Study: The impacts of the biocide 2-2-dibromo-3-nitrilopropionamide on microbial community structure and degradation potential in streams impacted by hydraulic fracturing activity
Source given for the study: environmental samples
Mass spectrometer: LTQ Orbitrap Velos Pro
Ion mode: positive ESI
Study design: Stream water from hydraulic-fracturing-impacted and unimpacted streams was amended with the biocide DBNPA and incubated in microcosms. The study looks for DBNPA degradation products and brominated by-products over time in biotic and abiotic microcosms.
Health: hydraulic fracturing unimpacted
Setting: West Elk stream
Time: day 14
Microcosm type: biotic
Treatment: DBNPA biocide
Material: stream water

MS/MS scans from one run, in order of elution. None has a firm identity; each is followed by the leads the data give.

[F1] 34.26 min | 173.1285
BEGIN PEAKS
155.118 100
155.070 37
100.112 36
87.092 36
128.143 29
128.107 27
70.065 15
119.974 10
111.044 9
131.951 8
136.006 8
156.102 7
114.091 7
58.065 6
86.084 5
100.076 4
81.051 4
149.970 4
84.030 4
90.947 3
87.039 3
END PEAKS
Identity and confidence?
Not annotated.

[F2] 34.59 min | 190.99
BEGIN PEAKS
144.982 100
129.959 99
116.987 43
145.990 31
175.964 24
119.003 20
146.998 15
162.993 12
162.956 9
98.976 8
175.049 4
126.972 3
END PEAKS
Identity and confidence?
Likely inorganic or metal-containing ion. (p = 0.80)

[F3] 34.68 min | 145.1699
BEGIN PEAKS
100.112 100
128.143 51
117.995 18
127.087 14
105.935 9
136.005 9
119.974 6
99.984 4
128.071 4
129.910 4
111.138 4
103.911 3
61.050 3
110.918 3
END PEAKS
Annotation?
No confident match or formula.

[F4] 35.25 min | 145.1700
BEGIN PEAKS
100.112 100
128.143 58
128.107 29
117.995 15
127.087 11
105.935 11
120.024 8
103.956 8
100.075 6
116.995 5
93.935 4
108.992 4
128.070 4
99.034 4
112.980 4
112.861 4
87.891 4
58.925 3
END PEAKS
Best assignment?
Not annotated.

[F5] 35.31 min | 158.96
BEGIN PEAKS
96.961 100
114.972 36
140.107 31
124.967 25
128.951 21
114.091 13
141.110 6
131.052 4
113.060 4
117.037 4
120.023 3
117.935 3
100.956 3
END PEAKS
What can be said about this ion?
Likely inorganic or metal-containing ion. (p = 0.80)

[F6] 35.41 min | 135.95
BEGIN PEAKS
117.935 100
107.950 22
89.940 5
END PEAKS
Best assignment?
Likely inorganic or metal-containing ion. (p = 0.80)

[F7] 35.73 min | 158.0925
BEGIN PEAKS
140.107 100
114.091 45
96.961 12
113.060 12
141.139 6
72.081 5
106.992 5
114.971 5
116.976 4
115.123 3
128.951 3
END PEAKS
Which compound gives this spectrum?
Unassigned.

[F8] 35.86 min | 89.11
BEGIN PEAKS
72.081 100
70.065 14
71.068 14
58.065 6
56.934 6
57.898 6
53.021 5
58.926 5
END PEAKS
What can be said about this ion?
Unknown.

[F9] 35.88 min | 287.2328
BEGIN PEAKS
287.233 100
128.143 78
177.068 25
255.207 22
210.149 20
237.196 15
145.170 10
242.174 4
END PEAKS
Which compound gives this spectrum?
Not annotated.

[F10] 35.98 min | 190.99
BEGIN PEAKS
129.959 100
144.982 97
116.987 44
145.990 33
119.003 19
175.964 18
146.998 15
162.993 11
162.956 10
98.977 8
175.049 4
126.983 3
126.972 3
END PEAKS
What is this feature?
Likely inorganic or metal-containing ion. (p = 0.80)

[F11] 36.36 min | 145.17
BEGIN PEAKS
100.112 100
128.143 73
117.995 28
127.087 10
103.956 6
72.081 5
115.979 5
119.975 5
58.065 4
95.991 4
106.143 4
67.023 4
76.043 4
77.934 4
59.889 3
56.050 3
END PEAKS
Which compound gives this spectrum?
No confident match or formula.

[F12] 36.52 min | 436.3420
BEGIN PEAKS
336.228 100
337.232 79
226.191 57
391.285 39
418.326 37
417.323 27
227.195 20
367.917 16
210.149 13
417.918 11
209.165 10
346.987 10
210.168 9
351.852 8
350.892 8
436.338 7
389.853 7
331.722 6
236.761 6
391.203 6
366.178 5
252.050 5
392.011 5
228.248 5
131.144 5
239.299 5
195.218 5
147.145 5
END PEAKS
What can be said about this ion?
Not annotated.

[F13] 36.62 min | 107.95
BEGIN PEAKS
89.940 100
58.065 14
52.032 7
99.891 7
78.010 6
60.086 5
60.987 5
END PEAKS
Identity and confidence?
No annotation.

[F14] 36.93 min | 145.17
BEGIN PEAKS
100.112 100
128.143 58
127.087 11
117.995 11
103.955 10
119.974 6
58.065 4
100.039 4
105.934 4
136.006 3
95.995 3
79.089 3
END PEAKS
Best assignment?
Unassigned.

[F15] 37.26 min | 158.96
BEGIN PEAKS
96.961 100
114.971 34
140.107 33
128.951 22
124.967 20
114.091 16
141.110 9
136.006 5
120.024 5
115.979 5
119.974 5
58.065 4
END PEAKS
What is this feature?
Likely inorganic or metal-containing ion. (p = 0.80)
